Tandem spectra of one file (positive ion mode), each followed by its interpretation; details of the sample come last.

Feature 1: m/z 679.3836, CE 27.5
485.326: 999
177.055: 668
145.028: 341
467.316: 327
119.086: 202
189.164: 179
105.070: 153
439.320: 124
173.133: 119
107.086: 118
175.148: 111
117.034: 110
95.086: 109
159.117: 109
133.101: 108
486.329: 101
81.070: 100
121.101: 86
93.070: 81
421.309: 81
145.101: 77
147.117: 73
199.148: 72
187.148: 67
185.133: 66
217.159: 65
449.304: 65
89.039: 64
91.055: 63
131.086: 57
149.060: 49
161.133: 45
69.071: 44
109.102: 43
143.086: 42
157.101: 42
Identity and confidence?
Assigned ions: 485.326 C30H45O5+, 177.055 C10H9O3+, 145.028 C9H5O2+. Tentative composition C40H55O9+.

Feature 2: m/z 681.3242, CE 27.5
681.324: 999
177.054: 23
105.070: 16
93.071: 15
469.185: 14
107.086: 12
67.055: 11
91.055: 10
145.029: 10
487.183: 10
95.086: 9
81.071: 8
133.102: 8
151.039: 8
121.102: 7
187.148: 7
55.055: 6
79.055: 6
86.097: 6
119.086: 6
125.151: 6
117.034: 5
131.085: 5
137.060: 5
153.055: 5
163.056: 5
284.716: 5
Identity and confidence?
Small ions: 107.086 C8H11+, 105.070 C8H9+, 95.086 C7H11+.

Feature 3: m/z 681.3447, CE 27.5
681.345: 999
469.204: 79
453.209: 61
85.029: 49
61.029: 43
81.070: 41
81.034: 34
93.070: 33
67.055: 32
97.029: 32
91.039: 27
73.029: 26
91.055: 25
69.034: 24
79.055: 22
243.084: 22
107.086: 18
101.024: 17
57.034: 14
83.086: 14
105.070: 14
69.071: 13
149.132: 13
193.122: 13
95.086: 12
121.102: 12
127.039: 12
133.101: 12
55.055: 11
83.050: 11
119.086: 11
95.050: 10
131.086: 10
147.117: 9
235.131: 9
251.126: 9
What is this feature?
Ion C33H54NaO13+, likely [M+Na]+ of C33H54O13; structure open.

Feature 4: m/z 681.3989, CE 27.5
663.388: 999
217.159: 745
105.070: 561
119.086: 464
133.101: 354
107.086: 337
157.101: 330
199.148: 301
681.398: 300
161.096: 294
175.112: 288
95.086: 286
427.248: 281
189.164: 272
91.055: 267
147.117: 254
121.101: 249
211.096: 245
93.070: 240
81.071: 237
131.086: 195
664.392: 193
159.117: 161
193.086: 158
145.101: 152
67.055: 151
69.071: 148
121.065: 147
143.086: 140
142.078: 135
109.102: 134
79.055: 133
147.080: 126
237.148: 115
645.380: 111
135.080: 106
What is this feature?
Tentative composition C40H57O9+.

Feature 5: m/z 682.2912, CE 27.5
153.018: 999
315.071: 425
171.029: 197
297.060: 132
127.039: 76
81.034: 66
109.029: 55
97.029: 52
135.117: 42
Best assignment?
Formula candidates: C29H48NO17+ (94% of fragment height). The first would be C29H44O17 as [M+NH4]+. If C29H48NO17+: assigned ions: 315.071 C13H15O9+, 297.060 C13H13O8+, 171.029 C7H7O5+, 153.018 C7H5O4+, 127.039 C6H7O3+, 81.034 C5H5O+.

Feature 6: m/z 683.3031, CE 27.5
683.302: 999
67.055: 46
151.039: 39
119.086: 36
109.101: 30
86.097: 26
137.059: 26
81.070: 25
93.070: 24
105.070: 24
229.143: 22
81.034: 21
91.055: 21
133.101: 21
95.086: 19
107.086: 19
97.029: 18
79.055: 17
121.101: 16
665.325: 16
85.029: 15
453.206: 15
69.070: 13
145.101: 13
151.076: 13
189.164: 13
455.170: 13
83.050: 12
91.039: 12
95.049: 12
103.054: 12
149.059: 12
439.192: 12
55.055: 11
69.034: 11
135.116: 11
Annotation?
Small ions: 119.086 C9H11+, 109.101 C8H13+, 86.097 C5H12N+.

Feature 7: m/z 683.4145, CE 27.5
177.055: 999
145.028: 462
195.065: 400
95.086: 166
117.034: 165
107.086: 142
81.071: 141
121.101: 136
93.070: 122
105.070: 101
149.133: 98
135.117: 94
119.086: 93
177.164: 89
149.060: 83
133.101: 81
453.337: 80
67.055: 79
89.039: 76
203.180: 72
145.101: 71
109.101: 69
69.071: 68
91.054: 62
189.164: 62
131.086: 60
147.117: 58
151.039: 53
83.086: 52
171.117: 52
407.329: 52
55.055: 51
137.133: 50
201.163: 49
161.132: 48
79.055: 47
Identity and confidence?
Tentative composition C40H59O9+.

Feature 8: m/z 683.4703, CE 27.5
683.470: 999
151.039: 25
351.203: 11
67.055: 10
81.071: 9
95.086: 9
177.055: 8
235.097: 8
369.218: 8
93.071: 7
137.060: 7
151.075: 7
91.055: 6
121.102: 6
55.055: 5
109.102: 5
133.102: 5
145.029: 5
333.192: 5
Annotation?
Small ions: 137.060 C8H9O2+, 121.102 C9H13+, 91.055 C7H7+.

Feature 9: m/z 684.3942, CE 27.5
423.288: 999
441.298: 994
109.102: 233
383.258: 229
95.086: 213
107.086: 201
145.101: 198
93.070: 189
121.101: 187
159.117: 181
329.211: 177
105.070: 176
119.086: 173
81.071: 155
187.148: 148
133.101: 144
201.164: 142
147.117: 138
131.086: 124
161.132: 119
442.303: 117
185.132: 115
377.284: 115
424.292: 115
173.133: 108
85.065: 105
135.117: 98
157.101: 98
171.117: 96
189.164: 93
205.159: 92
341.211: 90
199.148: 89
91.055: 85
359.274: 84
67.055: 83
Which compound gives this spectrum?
Peaks explained: 383.258 C25H35O3+, 145.101 C11H13+, 109.102 C8H13+, 107.086 C8H11+, 95.086 C7H11+, 93.070 C7H9+. Ion C35H58NO12+, likely [M+NH4]+ of C35H54O12; structure open.

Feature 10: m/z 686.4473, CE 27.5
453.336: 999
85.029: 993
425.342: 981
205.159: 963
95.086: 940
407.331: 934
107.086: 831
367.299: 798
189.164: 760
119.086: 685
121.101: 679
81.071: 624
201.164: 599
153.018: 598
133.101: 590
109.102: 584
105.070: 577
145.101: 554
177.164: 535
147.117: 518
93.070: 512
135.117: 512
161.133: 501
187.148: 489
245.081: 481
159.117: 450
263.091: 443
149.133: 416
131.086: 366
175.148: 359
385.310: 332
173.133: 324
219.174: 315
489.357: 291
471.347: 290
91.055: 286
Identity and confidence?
Composition C36H64NO11+; not identified further.

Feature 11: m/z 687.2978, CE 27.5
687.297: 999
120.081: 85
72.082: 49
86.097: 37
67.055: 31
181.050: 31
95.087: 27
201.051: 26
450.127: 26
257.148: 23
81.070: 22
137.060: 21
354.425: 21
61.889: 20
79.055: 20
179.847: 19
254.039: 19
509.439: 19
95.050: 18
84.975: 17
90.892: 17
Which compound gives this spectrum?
Small ions: 120.081 C8H10N+, 81.070 C6H9+.

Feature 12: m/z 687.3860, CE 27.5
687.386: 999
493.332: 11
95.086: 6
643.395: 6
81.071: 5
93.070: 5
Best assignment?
Ion C40H56NaO8+, likely [M+Na]+ of C40H56O8; structure open. Likely class: Prenol lipids.
Structure candidates for C40H56O8 [M+Na]+, most likely first: 0.37 3-O-trans-Feruloyleuscaphic acid, COc1cc(C=CC(=O)OC2C(O)CC3(C)C(CCC4(C)C3CC=C3C5C(C(=O)O)(CCC(C)C5(C)O)CCC34C)C2(C)C)ccc1O | 0.63 something else

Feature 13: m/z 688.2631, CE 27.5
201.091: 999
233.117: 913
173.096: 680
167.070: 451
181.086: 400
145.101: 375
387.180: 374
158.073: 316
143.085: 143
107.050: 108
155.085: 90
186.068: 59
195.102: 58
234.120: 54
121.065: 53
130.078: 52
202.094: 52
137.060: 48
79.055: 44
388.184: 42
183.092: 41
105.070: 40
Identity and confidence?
Small ions: 145.101 C11H13+, 143.085 C11H11+, 107.050 C7H7O+.

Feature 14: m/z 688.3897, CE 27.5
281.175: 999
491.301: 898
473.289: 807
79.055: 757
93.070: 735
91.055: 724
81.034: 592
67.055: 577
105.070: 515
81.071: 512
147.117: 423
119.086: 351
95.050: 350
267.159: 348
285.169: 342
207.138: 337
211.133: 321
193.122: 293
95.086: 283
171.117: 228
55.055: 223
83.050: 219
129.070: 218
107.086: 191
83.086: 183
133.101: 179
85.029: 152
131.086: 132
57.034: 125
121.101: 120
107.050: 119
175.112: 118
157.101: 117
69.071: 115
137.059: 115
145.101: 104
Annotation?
Main product ions: 491.301 C28H43O7+, 281.175 C16H25O4+, 93.070 C7H9+, 79.055 C6H7+. Ion C34H58NO13+, likely [M+NH4]+ of C34H54O13; structure open.

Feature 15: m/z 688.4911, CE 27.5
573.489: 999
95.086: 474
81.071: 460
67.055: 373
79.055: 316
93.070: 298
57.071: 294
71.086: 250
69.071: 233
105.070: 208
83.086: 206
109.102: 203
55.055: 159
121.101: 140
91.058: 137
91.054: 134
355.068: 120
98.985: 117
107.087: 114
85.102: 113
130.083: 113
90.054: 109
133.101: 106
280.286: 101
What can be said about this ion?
Tentative composition C37H71NO8P+.

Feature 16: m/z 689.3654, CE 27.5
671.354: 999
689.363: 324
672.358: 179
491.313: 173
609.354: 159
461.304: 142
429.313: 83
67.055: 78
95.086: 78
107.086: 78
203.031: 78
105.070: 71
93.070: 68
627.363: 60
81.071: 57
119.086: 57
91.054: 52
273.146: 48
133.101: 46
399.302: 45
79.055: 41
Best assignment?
Formula candidates: C34H58O12P+ (85% of fragment height); C39H54NaO9+ (85% of fragment height); C36H53N2O11+ (81% of fragment height). Mass differences fit H2O to 671.354. Small ions: 107.086 C8H11+, 105.070 C8H9+, 95.086 C7H11+.

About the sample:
Organism listed for the study: Callistemon rigidus
MS platform: Q Exactive
Project: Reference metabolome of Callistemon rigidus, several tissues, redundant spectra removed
